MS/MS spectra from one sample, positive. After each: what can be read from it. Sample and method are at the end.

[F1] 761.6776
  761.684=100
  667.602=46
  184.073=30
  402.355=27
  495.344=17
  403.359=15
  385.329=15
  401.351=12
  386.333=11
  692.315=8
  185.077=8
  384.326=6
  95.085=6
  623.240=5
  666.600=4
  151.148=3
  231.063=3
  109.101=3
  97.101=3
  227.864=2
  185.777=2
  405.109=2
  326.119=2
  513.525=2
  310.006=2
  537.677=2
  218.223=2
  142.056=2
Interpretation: By mass alone: 151.148 C11H19+, 109.101 C8H13+, 97.101 C7H13+, 95.085 C7H11+. Formula: undetermined. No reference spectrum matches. RT 2006 s.

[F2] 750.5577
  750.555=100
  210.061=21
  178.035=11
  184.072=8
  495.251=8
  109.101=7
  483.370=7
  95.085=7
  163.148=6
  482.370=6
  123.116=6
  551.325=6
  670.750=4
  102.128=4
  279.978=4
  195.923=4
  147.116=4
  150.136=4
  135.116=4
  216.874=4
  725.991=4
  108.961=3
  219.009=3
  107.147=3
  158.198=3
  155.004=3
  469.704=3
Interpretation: By mass alone: 163.148 C12H19+, 147.116 C11H15+, 135.116 C10H15+, 123.116 C9H15+, 109.101 C8H13+, 102.128 C6H16N+, 95.085 C7H11+. Formula: undetermined. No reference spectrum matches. RT 2007 s.

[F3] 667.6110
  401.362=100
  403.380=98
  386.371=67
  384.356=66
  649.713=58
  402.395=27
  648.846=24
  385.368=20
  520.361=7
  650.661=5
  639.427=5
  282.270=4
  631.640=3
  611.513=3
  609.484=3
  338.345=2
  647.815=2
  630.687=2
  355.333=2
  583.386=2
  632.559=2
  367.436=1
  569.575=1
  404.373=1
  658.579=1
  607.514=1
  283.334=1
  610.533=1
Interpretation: Tentative composition C44H79N2O2+. This scan alone may not settle the call. (p = 0.73). RT 2009 s.
Annotated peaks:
- 385.368: C27H47N+•
- 401.362: C27H47NO+•
- 402.395: C27H50N2+•
- 403.380: C27H49NO+•
Possible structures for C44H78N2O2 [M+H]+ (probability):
- 0.07 CCCCCCCCC=CCCCCCCCC(=O)NCc1cccc(CNC(=O)CCCCCCCCCCCCCCCCC)c1 (in silico)
- 0.04 CCCCCCCCC=CCCCCCCCC(=O)NCc1ccc(CNC(=O)CCCCCCCCCCCCCCCCC)cc1 (in silico)
- 0.89 other

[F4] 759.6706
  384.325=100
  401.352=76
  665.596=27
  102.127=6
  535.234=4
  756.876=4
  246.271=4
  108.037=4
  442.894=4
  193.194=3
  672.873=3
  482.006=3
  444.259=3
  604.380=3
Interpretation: By mass alone: 102.127 C6H16N+. Tentative formulas, best first: C44H92N2O5P+ (63% of fragment height); C51H87N2O2+ (63% of fragment height). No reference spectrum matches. RT 2010 s.

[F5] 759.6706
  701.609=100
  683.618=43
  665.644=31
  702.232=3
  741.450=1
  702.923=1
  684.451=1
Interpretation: Tentative formulas, best first: C44H92N2O5P+ (82% of fragment height). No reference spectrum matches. RT 2011 s.

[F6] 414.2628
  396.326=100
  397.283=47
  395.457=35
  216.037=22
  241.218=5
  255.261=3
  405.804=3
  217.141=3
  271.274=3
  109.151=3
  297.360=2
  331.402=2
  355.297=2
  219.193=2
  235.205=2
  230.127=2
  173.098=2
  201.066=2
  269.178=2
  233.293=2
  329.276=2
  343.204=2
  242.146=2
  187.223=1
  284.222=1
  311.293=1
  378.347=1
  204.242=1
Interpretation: Ion formula C25H36NO4+; adduct and structure open. This scan alone may not settle the call. Much of the strong signal is not assigned to this ion. RT 2011 s.

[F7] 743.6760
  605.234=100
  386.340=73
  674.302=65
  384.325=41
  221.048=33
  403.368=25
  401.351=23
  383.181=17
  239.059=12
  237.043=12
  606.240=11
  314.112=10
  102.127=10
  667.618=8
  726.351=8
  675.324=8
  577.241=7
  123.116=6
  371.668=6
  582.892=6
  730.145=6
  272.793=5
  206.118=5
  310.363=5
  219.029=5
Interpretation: Tentative composition C49H88N2NaO+. This scan alone may not settle the call. RT 2013 s.

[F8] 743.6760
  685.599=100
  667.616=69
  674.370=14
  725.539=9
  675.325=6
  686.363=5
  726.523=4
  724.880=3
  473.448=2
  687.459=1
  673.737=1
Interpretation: Tentative composition C49H88N2NaO+. This scan alone may not settle the call. (p = 0.80). RT 2013 s.
Annotated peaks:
- 685.599: C45H78N2NaO+ loss of C4H10

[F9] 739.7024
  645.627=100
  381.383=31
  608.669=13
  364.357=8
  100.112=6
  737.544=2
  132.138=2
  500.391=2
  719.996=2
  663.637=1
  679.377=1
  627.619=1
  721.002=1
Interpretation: Tentative formulas, best first: C49H91N2O2+ (78% of fragment height). Under C49H91N2O2+: assigned ions: 645.627 C42H81N2O2+, 608.669 C41H86NO+, 381.383 C24H49N2O+, 364.357 C24H46NO+, 100.112 C6H14N+. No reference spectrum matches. RT 2014 s.

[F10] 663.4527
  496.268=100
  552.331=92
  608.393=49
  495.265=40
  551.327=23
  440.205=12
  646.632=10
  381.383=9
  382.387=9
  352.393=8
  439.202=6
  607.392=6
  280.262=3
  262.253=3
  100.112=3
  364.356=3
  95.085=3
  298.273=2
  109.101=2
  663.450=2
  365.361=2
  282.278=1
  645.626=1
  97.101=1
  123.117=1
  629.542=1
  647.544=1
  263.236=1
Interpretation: Ion formula C42H64O4P+; adduct and structure open. Much of the strong signal is not assigned to this ion. RT 2015 s.

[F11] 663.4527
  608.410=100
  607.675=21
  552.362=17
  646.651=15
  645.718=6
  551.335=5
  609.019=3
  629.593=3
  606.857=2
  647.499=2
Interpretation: [M+H]+ of C42H63O4P, probably Tris(2,4-di-tert-butylphenyl)phosphate, CC(C)(C)c1ccc(OP(=O)(Oc2ccc(C(C)(C)C)cc2C(C)(C)C)Oc2ccc(C(C)(C)C)cc2C(C)(C)C)c(C(C)(C)C)c1. Likely class: Organic phosphoric acids and derivatives. This scan alone may not settle the call. (p = 0.77). RT 2016 s.
Possible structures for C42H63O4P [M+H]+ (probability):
- 0.77 Tris(2,4-di-tert-butylphenyl)phosphate, CC(C)(C)c1ccc(OP(=O)(Oc2ccc(C(C)(C)C)cc2C(C)(C)C)Oc2ccc(C(C)(C)C)cc2C(C)(C)C)c(C(C)(C)C)c1
- 0.23 other

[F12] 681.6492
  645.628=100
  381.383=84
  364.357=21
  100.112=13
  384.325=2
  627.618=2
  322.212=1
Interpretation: Tentatively CCCCCCC(O)CCCCCCCCCCC(=O)NCCCCCCNC(=O)CCCCCCCCCCC(O)CCCCCC or a related isomer (C42H84N2O4, [M+H]+). Likely class: Fatty Acyls. (p = 0.58). RT 2016 s.
Annotated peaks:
- 100.112: C6H14N+
- 364.357: C24H46NO+
- 381.383: C24H49N2O+
- 645.628: C42H81N2O2+ loss of 2 H2O
Possible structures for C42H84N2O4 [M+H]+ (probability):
- 0.58 CCCCCCC(O)CCCCCCCCCCC(=O)NCCCCCCNC(=O)CCCCCCCCCCC(O)CCCCCC
- 0.42 other

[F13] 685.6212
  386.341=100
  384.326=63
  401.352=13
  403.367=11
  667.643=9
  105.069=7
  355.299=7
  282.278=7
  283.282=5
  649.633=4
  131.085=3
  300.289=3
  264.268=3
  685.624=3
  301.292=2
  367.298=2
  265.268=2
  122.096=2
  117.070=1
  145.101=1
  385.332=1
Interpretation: Tentative composition C44H81N2O3+. (p = 0.67). RT 2017 s.
Annotated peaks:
- 105.069: C8H9+
- 282.278: C18H36NO+
- 355.299: C25H39O+
- 384.326: C26H42NO+
- 386.341: C26H44NO+
- 401.352: C26H45N2O+
- 403.367: C26H47N2O+
- 685.624: C44H81N2O3+ precursor
Possible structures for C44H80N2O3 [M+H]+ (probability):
- 0.15 CCCCCCCCCCCCCCCCCC(=O)NCc1cccc(CNC(=O)CCCCCCCCCCC(O)CCCCCC)c1
- 0.04 CCCCCCCCCCCCCCCCCC(=O)NCc1ccc(CNC(=O)CCCCCCCCCCC(O)CCCCCC)cc1 (in silico)
- 0.81 other

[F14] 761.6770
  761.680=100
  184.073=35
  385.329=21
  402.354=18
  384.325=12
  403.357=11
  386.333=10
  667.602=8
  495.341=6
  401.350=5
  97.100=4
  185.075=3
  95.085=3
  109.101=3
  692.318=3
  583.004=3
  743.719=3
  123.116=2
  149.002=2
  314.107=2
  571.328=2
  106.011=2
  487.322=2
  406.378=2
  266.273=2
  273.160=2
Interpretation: By mass alone: 123.116 C9H15+, 109.101 C8H13+, 97.100 C7H13+, 95.085 C7H11+. Formula: undetermined. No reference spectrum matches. RT 2017 s.

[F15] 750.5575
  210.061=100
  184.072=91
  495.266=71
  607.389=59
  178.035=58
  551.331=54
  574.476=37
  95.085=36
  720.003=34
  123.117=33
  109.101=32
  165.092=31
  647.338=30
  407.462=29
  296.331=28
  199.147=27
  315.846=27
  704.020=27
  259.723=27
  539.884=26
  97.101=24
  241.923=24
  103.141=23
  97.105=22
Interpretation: By mass alone: 123.117 C9H15+, 109.101 C8H13+, 97.101 C7H13+, 95.085 C7H11+. Formula: undetermined. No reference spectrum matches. RT 2021 s.

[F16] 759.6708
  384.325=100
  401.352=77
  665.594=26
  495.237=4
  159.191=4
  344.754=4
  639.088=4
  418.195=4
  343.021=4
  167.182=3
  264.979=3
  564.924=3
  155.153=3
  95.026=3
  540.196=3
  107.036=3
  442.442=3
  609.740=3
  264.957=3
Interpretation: Tentative formulas, best first: C44H92N2O5P+ (51% of fragment height). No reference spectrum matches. RT 2022 s.

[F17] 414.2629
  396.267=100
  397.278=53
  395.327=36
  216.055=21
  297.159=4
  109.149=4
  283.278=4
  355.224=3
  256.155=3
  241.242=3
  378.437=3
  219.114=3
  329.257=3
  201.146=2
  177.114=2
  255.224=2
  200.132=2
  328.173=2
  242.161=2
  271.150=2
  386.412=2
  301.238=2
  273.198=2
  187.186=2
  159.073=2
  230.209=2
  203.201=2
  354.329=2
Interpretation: Ion formula C25H36NO4+; adduct and structure open. This scan alone may not settle the call. Much of the strong signal is not assigned to this ion. RT 2023 s.

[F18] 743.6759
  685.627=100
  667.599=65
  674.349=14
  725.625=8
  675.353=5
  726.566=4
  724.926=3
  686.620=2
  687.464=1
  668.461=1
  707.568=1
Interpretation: Tentative formulas, best first: C44H92N2O4P+ (55% of fragment height). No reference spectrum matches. RT 2026 s.

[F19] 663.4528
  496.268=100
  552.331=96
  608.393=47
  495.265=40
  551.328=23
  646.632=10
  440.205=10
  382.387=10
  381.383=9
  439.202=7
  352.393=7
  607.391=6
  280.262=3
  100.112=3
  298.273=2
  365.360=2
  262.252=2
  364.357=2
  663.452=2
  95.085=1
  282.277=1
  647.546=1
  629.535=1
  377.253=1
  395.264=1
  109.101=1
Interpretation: Ion formula C42H64O4P+; adduct and structure open. Much of the strong signal is not assigned to this ion. RT 2027 s.

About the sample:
Source given for the study: soil microbial community
Instrument: LTQ Orbitrap Velos Pro
Method: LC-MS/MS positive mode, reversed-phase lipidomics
Time: 0 min after wet-up
Treatment: dry soil, no rewetting
Material: arid grassland soil
Project: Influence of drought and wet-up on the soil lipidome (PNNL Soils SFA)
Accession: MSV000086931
